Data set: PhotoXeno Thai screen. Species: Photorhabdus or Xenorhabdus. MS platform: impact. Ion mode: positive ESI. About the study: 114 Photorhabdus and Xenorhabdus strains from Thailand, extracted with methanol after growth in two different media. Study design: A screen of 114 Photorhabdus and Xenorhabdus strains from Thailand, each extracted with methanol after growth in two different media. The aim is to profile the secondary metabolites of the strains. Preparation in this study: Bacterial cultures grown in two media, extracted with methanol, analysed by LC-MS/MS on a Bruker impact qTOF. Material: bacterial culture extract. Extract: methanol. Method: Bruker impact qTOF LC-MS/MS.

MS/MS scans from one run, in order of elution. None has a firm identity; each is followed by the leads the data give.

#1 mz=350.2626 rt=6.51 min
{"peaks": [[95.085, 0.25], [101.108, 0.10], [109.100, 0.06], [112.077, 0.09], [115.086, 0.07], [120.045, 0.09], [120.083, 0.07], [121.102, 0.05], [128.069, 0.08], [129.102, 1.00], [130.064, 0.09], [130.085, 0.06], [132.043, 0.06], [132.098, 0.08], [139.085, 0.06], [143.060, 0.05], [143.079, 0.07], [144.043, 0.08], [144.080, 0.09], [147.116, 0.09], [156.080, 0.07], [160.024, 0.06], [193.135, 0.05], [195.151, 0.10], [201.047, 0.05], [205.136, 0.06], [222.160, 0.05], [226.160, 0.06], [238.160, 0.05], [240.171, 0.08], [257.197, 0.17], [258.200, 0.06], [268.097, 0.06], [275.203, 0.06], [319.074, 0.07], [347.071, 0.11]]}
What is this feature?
Tentative composition C21H36NO3+. This scan alone may not settle the call. Much of the strong signal is not assigned to this ion.

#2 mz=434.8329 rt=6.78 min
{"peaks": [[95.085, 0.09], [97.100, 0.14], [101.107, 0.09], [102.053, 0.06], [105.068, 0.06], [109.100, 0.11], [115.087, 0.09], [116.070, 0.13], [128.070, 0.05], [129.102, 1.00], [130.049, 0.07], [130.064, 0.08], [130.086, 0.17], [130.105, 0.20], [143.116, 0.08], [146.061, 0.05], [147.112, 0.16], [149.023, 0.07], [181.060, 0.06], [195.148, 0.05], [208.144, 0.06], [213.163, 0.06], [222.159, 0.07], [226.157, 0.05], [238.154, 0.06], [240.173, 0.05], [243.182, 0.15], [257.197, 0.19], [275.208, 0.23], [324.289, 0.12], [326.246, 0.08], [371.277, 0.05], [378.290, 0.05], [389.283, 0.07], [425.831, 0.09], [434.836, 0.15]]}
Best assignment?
Low-mass fragments fit 116.070 C5H10NO2+, 115.087 C5H11N2O+, 102.053 C4H8NO2+, 101.107 C5H13N2+, 97.100 C7H13+.

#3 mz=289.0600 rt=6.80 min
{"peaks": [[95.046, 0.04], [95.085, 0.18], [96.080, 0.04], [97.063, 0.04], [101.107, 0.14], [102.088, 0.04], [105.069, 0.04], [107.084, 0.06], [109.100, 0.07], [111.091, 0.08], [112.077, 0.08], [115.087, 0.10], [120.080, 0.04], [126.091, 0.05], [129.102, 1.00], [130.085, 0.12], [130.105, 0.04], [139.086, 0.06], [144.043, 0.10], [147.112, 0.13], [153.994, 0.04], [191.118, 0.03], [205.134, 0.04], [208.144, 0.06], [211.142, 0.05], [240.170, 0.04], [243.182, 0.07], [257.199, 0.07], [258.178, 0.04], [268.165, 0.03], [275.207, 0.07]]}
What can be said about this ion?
Low-mass fragments fit 115.087 C5H11N2O+, 112.077 C6H10NO+.

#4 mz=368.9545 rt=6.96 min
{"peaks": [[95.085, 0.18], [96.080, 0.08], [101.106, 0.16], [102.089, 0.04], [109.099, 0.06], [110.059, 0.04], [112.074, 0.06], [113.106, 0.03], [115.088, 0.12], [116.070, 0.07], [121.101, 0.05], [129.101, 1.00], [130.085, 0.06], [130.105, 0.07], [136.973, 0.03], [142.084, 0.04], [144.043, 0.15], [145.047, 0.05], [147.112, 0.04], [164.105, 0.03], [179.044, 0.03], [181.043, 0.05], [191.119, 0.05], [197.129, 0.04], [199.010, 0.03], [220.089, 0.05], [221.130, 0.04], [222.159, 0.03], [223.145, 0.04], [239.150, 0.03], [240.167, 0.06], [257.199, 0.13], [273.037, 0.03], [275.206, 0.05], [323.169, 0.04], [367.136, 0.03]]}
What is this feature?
Low-mass fragments fit 116.070 C5H10NO2+, 101.106 C5H13N2+.

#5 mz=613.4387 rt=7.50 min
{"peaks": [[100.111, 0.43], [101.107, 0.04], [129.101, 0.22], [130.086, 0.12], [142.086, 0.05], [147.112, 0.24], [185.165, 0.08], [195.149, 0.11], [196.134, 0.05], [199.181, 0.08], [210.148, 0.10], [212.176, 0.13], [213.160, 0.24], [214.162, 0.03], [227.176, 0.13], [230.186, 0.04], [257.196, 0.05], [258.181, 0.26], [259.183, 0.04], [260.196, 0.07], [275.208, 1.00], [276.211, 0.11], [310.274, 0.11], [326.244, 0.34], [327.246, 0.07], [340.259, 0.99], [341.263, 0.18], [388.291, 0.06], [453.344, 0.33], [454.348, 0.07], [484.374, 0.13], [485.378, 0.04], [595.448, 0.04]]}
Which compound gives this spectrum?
Ion C34H57N6O4+, likely [M+H]+ of C34H56N6O4; structure open.
Annotated peaks: 484.374 C31H50NO3+; 310.274 C19H36NO2+; 257.196 C12H25N4O2+; 213.160 C11H21N2O2+; 212.176 C11H22N3O+; 210.148 C12H20NO2+; 199.181 C11H23N2O+; 196.134 C11H18NO2+; 195.149 C11H19N2O+; 185.165 C10H21N2O+; 147.112 C6H15N2O2+; 142.086 C7H12NO2+; 130.086 C6H12NO2+; 101.107 C5H13N2+; 100.111 C6H14N+

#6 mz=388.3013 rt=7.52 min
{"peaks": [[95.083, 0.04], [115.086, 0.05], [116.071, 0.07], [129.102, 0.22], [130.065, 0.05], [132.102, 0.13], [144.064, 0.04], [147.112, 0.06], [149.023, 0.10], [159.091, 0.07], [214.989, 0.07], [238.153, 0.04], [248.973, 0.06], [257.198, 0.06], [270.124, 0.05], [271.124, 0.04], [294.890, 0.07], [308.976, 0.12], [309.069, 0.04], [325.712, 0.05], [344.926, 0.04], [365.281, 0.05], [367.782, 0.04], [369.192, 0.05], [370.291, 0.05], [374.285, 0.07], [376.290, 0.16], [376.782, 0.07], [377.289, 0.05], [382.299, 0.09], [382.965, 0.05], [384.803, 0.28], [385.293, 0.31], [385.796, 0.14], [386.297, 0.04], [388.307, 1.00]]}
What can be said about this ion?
Neutral losses: H2O to 370.291. Low-mass fragments fit 116.071 C5H10NO2+, 115.086 C5H11N2O+.

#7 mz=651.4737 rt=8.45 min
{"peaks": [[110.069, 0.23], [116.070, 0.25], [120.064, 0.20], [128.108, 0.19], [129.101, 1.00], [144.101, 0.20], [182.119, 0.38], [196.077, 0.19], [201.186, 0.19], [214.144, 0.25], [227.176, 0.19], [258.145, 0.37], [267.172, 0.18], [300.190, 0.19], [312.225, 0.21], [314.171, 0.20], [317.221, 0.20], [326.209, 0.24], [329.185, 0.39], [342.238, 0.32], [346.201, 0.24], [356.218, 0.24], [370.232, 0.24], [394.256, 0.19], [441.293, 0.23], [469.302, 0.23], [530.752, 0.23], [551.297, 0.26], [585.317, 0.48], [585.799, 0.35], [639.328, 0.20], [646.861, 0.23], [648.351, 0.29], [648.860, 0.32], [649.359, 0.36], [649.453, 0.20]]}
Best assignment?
Low-mass fragments fit 120.064 C4H10NO3+, 116.070 C5H10NO2+.

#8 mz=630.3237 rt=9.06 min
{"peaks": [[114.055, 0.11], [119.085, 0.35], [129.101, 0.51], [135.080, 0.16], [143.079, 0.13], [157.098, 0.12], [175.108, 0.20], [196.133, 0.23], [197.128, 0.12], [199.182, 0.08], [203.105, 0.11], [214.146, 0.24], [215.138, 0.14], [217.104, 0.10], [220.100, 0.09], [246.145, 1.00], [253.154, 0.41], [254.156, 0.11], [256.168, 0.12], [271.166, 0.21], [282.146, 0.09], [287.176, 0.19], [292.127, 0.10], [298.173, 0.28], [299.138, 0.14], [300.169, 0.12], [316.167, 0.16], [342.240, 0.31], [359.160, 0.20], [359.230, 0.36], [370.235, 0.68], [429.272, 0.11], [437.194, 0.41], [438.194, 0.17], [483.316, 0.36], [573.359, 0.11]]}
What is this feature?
Low-mass fragments fit 114.055 C5H8NO2+.

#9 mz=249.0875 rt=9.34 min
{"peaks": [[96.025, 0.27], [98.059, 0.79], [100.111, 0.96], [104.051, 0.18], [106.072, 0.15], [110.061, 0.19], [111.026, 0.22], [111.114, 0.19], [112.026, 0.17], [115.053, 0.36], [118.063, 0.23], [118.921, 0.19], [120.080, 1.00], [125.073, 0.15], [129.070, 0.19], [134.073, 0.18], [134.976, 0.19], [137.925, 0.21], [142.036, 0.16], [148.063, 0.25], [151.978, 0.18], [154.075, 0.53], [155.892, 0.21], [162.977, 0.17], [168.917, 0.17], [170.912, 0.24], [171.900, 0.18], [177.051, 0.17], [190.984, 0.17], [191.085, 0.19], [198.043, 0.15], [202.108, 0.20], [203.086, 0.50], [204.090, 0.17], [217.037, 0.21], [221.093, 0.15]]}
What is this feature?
Neutral losses: CO to 221.093. Low-mass fragments fit 100.111 C6H14N+. Ranked ion formulas (unconfirmed): C9H17N2O4S+, score 0.38.

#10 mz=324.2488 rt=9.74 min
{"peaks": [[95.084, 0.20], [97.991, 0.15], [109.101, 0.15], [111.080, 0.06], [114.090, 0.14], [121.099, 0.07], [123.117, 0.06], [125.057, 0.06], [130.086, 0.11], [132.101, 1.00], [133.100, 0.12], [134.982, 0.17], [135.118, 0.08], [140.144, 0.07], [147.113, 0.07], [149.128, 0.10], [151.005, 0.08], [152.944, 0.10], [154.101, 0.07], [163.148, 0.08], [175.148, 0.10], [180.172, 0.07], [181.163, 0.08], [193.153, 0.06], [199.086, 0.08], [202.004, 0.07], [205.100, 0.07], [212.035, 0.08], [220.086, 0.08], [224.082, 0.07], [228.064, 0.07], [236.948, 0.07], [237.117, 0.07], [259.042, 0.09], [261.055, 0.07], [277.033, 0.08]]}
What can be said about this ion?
Tentative composition C19H34NO3+. This scan alone may not settle the call.
Annotated peaks: 180.172 C12H22N+; 175.148 C13H19+; 163.148 C12H19+; 140.144 C9H18N+; 133.100 C10H13+; 132.101 C6H14NO2+; 130.086 C6H12NO2+; 123.117 C9H15+; 121.099 C9H13+; 114.090 C6H12NO+; 111.080 C7H11O+; 109.101 C8H13+; 95.084 C7H11+

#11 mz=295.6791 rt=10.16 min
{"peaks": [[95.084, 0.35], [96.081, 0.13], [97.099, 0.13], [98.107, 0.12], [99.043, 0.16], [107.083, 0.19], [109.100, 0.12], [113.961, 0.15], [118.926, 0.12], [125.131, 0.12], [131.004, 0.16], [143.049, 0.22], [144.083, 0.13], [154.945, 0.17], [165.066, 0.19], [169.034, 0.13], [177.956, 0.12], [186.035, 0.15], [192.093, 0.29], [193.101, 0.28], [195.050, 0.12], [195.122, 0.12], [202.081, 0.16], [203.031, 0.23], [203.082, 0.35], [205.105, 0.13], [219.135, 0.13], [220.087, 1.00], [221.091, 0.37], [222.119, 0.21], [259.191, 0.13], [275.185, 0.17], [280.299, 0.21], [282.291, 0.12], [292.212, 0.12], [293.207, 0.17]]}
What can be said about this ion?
Not annotated.

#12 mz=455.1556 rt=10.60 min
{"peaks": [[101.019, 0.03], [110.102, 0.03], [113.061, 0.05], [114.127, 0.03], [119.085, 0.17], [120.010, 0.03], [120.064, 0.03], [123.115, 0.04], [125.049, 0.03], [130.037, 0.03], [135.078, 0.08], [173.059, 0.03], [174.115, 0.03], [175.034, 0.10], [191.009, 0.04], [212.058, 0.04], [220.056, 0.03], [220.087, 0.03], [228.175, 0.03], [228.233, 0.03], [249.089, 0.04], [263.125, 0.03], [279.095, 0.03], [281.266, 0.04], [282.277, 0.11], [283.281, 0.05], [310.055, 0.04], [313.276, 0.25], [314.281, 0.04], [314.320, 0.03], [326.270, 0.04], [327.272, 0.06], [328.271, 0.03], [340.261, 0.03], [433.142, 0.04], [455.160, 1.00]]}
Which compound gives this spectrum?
Low-mass fragments fit 120.064 C4H10NO3+, 114.127 C7H16N+.

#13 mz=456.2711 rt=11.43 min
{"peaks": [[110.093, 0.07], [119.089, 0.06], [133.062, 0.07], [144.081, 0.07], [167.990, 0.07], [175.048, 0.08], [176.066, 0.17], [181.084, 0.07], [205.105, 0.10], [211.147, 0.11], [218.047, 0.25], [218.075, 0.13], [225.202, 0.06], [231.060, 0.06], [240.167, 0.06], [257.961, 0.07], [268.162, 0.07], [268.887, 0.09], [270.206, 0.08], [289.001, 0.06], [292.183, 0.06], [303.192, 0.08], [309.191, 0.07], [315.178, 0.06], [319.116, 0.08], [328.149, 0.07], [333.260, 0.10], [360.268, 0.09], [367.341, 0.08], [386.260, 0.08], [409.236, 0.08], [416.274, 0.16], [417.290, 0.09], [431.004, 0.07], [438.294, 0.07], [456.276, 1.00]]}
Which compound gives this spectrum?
Tentatively CCCCCCCCCCCCCCCC(=O)NC(CSCC(O)CO)C(=O)O or a related isomer (C22H43NO5S, [M+Na]+). Class: Carboxylic acids and derivatives. This ion alone may not settle the call.
Annotated peaks: 456.276 C22H43NNaO5S+ (precursor); 409.236 C21H38NaO4S+; 315.178 C20H27OS+; 270.206 C15H28NO3+; 218.047 C8H12NO4S+; 144.081 C10H10N+; 133.062 C7H10NaO+; 119.089 C6H15S+; 110.093 C5H13NNa+

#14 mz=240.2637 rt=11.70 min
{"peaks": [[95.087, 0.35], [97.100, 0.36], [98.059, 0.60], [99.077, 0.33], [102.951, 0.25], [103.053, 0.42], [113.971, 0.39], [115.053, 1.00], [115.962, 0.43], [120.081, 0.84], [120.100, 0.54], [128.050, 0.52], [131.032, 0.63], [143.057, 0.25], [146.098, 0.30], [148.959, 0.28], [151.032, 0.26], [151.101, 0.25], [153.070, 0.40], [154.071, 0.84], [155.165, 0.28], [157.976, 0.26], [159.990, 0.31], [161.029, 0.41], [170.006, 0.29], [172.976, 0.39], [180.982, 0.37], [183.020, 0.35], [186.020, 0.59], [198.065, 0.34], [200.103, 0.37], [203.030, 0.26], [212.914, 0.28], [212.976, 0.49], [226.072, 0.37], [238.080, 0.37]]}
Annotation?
No annotation.

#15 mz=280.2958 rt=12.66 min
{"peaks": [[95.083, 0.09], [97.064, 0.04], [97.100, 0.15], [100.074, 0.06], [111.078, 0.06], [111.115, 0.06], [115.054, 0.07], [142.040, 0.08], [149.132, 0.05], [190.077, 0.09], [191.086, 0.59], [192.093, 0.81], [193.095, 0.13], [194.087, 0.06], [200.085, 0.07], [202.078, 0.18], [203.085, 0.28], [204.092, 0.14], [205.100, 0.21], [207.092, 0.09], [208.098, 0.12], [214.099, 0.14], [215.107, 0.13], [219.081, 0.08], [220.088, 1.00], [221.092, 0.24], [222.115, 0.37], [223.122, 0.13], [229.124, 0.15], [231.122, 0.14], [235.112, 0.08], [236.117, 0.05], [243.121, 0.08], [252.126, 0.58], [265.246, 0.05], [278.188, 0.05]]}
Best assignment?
Low-mass fragments fit 111.115 C8H15+, 97.100 C7H13+.
